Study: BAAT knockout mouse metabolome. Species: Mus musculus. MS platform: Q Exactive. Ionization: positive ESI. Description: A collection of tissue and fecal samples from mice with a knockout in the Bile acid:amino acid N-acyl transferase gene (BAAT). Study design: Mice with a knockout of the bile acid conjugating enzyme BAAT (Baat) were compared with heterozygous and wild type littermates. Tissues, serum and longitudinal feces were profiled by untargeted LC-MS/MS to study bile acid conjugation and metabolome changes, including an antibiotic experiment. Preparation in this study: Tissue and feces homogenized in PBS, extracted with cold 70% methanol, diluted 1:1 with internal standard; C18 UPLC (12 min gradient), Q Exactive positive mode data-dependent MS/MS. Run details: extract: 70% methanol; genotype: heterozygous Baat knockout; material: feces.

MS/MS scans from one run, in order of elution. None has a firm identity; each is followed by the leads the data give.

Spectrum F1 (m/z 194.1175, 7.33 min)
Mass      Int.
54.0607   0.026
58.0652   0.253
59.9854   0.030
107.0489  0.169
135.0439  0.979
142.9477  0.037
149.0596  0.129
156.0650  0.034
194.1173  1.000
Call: [M]+ of C11H16NO2; best candidate, uncertain: (4-carboxyphenyl)methyl-trimethylazanium, C[N+](C)(C)Cc1ccc(C(=O)O)cc1.
Peak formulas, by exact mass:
- 194.1173: precursor
- 149.0596: C9H9O2+ loss of C2H7N
- 135.0439: C8H7O2+ loss of C3H9N
- 107.0489: C7H7O+ loss of C4H9NO
- 58.0652: C3H8N+
Chance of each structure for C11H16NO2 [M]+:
- (4-carboxyphenyl)methyl-trimethylazanium, C[N+](C)(C)Cc1ccc(C(=O)O)cc1 (0.57)
- (3-carboxyphenyl)methyl-trimethylazanium, C[N+](C)(C)Cc1cccc(C(=O)O)c1 (0.06)
- something else (0.37)

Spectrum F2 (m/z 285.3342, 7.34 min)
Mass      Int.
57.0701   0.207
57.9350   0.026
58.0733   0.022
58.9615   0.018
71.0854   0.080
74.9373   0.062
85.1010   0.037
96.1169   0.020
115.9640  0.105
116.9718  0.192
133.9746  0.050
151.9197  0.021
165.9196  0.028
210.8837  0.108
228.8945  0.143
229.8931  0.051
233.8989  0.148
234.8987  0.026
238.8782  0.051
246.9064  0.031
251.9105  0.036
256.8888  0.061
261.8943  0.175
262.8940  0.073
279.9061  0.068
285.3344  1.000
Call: Likely inorganic or metal-containing ion.

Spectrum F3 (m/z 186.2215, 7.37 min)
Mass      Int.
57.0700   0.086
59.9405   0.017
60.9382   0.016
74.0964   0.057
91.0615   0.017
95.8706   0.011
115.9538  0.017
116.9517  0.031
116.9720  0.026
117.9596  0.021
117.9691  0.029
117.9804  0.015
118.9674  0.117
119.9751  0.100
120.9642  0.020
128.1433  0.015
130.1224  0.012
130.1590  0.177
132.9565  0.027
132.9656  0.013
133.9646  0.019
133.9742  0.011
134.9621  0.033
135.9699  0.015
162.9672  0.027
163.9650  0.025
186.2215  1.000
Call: The ion is C12H28N+.

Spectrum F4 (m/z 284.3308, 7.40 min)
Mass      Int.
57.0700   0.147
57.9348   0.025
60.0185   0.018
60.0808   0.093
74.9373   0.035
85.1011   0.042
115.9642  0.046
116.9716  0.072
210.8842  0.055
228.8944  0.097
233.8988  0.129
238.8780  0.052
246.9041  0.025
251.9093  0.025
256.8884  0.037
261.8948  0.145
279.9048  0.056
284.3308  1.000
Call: [M]+ of C19H42N; probably cetrimonium, CCCCCCCCCCCCCCCC[N+](C)(C)C or a near isomer.

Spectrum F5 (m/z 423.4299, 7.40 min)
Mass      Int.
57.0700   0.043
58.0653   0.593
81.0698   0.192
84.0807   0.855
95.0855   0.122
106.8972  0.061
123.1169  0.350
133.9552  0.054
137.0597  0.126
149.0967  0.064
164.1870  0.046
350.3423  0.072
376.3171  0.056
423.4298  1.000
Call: [M+H]+ of C27H54N2O; probably N-(2,2,6,6-tetramethylpiperidin-4-yl)octadecanamide, CCCCCCCCCCCCCCCCCC(=O)NC1CC(C)(C)NC(C)(C)C1 or a near isomer. Class: Fatty Acyls.
Peak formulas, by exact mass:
- 423.4298: precursor
- 350.3423: C23H44NO+ loss of C4H11N
- 149.0967: C10H13O+
- 123.1169: C9H15+
- 95.0855: C7H11+
- 84.0807: C5H10N+
- 81.0698: C6H9+
- 58.0653: C3H8N+
- 57.0700: C4H9+
Chance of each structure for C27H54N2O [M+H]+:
- N-(2,2,6,6-tetramethylpiperidin-4-yl)octadecanamide, CCCCCCCCCCCCCCCCCC(=O)NC1CC(C)(C)NC(C)(C)C1 (0.76)
- something else (0.24)

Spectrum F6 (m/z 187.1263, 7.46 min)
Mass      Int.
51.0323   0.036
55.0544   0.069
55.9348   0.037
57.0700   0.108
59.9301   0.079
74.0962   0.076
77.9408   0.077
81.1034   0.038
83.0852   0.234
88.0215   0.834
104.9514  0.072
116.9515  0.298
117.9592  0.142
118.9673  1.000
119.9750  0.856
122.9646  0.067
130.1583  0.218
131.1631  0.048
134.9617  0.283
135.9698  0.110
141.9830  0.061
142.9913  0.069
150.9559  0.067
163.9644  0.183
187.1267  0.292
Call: The ion is C9H19N2S+. This scan alone may not settle the call. Much of the strong signal is not assigned to this ion.

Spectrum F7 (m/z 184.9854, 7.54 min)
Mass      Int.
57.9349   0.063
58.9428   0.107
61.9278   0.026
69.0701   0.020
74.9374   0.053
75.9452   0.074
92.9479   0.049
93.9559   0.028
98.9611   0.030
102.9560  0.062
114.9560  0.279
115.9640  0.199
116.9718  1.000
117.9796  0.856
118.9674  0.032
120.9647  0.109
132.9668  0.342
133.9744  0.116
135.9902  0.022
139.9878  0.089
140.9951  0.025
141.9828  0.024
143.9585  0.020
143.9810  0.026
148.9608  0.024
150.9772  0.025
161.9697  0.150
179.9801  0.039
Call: Likely inorganic or metal-containing ion.

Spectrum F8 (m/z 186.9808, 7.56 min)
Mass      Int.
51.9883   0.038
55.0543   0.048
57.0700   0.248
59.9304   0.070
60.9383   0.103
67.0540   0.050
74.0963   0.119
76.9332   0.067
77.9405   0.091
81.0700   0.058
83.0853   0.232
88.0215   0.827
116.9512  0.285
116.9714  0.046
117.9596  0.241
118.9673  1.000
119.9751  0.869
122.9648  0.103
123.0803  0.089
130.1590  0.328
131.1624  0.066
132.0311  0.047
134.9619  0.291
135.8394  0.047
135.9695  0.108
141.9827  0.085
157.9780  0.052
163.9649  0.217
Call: Likely inorganic or metal-containing ion.
